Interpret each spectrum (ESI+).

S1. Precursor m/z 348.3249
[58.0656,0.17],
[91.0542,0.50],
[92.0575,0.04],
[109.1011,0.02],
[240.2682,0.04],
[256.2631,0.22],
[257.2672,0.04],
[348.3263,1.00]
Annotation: Peaks explained: 256.2631 C16H34NO+, 91.0542 C7H7+, 58.0656 C3H8N+. C23H42NO+; most likely C23H42NO as [M]+. No structure assigned. Likely class: Benzene and substituted derivatives. (p = 0.86). Eluted at 4.7 min.
Chance of each structure for C23H42NO [M]+: CCCCCCCCCCCCC(O)C[N+](C)(C)Cc1ccccc1 (in silico): 0.16; other: 0.84

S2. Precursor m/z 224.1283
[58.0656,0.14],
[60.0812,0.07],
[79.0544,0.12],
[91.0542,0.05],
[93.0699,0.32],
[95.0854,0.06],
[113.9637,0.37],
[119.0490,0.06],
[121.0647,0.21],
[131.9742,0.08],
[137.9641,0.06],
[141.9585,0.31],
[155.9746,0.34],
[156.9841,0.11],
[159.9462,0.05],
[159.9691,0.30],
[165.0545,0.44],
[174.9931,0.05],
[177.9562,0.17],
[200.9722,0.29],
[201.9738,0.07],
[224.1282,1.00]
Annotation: Composition C12H18NO3+; not identified further. Eluted at 4.7 min.

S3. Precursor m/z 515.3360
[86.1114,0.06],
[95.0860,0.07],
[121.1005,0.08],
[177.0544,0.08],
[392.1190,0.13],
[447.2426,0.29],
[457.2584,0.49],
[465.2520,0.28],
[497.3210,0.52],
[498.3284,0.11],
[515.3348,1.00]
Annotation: Ion formula probably C31H47O6+. A better scan would help confirm this. Eluted at 4.6 min.

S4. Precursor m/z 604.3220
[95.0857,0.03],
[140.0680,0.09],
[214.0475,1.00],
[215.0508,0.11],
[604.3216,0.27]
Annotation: C34H47NNaO7+; most likely C34H47NO7 as [M+Na]+. No structure assigned. A better scan would help confirm this. (p = 0.76). Eluted at 4.8 min.
Chance of each structure for C34H47NO7 [M+Na]+: CC(CCC(=O)O)C1CCC2C3C(O)CC4CC(OC(=O)CC5C(=O)Nc6ccccc65)CCC4(C)C3CC(O)C12C (in silico): 0.12; other: 0.88

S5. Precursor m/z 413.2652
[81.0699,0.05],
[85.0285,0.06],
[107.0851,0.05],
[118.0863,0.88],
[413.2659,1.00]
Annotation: Composition C24H38NaO4+; not identified further. A better scan would help confirm this. Eluted at 4.1 min.

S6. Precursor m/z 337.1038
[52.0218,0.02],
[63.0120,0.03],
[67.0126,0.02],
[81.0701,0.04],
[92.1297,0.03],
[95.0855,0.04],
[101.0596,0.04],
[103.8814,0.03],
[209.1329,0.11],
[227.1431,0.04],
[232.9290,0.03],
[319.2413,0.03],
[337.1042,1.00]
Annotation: Ion formula probably C18H18NaO5+. A better scan would help confirm this. Eluted at 4.3 min.

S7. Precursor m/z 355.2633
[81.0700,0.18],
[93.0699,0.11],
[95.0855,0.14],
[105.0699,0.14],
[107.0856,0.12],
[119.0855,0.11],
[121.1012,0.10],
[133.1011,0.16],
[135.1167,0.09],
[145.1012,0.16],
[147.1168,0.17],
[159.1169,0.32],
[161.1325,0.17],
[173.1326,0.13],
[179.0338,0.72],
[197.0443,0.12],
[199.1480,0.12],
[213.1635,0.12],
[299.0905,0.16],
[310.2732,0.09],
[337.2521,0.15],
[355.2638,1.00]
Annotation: Composition C24H35O2+; not identified further. Likely class: Steroids and steroid derivatives. Possibly formed in the source. (p = 0.94). Eluted at 4.0 min.

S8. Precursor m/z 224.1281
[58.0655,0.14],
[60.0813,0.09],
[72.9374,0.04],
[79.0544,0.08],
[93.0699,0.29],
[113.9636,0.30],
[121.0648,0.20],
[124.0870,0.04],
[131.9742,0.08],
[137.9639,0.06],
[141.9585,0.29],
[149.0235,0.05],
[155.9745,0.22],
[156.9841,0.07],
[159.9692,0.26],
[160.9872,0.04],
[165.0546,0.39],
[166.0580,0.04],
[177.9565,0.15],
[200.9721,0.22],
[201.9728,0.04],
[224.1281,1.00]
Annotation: Main product ions: 165.0546 C9H9O3+, 121.0648 C8H9O+, 93.0699 C7H9+, 58.0655 C3H8N+. Composition C12H18NO3+; not identified further. Eluted at 4.5 min.

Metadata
Sample origin: Mus musculus
Instrument: Q Exactive
Method: C18 UHPLC, Q Exactive, positive mode
Strain: C57BL/6N
Material: feces
Data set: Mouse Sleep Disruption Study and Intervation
